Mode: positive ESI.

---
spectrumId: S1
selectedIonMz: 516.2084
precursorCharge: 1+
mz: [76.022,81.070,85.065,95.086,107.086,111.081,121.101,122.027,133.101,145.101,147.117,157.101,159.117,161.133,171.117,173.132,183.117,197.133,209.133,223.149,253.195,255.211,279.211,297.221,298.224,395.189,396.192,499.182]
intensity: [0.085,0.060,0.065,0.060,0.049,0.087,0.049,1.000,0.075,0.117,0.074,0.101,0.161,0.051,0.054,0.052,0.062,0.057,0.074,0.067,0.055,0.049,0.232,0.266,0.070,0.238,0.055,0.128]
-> Ion C24H38NO7S2+, likely [M+H]+ of C24H37NO7S2; structure open. Estimated probability 0.71. Retention time: 2.4 min.
Peak formulas, by exact mass: 76.022 = C2H6NS+; 81.070 = C6H9+; 85.065 = C5H9O+; 95.086 = C7H11+; 107.086 = C8H11+; 111.081 = C7H11O+; 121.101 = C9H13+; 122.027 = C3H8NO2S+; 133.101 = C10H13+; 145.101 = C11H13+; 147.117 = C11H15+; 157.101 = C12H13+; 159.117 = C12H15+; 161.133 = C12H17+; 171.117 = C13H15+; 173.132 = C13H17+; 183.117 = C14H15+; 197.133 = C15H17+; 209.133 = C16H17+; 223.149 = C17H19+; 253.195 = C19H25+; 255.211 = C19H27+; 279.211 = C21H27+; 297.221 = C21H29O+; 395.189 = C21H31O5S+; 499.182 = C24H35O7S2+ loss of NH3
Chance of each structure for C24H37NO7S2 [M+H]+: 0.15 CC(=O)C1C(SCC(N)C(=O)O)CC2C3CC=C4CC(OS(=O)(=O)O)CCC4(C)C3CCC21C (in silico); 0.85 none of these

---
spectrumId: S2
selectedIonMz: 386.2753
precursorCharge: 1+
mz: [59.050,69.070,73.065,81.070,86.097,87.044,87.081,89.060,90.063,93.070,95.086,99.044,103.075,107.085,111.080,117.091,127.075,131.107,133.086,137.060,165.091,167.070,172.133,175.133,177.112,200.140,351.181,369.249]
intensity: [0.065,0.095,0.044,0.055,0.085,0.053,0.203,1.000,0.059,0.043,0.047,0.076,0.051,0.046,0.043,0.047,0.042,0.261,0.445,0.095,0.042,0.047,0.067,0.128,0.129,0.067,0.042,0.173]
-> Ion C17H40NO8+, likely [M+NH4]+ of C17H36O8; structure open. Class: Organooxygen compounds. Estimated probability 0.84. Retention time: 2.4 min.
Peak formulas, by exact mass: 59.050 = C3H7O+; 69.070 = C5H9+; 73.065 = C4H9O+; 81.070 = C6H9+; 87.044 = C4H7O2+; 87.081 = C5H11O+; 89.060 = C4H9O2+; 93.070 = C7H9+; 95.086 = C7H11+; 99.044 = C5H7O2+; 103.075 = C5H11O2+; 107.085 = C8H11+; 111.080 = C7H11O+; 117.091 = C6H13O2+; 127.075 = C7H11O2+; 131.107 = C7H15O2+; 133.086 = C6H13O3+; 137.060 = C8H9O2+; 165.091 = C10H13O2+; 167.070 = C9H11O3+; 172.133 = C9H18NO2+; 175.133 = C9H19O3+; 177.112 = C8H17O4+; 369.249 = C17H37O8+ loss of NH3
Chance of each structure for C17H36O8 [M+NH4]+: 0.31 CCCOCCOCCOCCOCCOCCOCCOCCO; 0.16 CC(C)OCCOCCOCCOCCOCCOCCOCCO; 0.53 none of these

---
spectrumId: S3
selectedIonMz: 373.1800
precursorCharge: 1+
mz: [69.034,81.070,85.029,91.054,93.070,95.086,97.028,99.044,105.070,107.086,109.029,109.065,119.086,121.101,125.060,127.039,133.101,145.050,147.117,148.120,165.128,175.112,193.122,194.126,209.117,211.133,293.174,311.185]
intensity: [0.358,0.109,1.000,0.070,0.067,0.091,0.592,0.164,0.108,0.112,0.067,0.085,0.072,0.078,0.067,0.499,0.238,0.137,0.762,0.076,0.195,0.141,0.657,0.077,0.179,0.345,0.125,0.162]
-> Small ions: 147.117 C11H15+, 133.101 C10H13+, 121.101 C9H13+, 119.086 C9H11+, 107.086 C8H11+, 105.070 C8H9+, 95.086 C7H11+, 93.070 C7H9+, 91.054 C7H7+, 85.029 C4H5O2+, 81.070 C6H9+, 69.034 C4H5O+. Candidate ion formulas, none certain: C17H29N2O5S+, score 0.10. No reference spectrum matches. Retention time: 2.4 min.

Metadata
Species: Homo sapiens
Acquired on: Q Exactive
Time: day 14
Extract: ethanol-water (9:1)
Material: feces
Method: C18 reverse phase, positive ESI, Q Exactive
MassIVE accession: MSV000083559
